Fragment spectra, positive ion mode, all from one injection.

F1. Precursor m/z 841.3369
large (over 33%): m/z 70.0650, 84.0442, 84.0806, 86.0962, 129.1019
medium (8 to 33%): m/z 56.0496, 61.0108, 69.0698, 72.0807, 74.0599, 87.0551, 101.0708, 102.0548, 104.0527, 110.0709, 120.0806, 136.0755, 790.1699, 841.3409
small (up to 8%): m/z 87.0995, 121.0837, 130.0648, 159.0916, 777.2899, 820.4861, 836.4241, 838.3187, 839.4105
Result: Small ions: 86.0962 C5H12N+, 84.0806 C5H10N+, 70.0650 C4H8N+. Possible markers: 86.0962 (leucine or isoleucine immonium), 84.0806 (lysine or pipecolate immonium), 70.0650 (proline immonium). tR 5.2 min.

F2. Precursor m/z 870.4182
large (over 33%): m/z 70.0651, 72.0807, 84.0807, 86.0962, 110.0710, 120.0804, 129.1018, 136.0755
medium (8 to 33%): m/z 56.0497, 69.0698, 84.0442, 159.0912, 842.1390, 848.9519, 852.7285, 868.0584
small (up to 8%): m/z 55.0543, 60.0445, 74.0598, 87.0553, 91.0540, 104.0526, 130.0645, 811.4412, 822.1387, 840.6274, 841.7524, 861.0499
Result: Small ions: 86.0962 C5H12N+, 84.0807 C5H10N+, 70.0651 C4H8N+. Possible markers: 86.0962 (leucine or isoleucine immonium), 84.0807 (lysine or pipecolate immonium), 70.0651 (proline immonium). tR 5.2 min.

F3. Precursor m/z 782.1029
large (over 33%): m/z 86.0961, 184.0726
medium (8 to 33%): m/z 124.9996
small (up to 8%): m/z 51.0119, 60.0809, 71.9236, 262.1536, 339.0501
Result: Small ions: 86.0961 C5H12N+, 60.0809 C3H10N+. tR 5.2 min.

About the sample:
Organism: Mus musculus
Instrument: Q Exactive
Study: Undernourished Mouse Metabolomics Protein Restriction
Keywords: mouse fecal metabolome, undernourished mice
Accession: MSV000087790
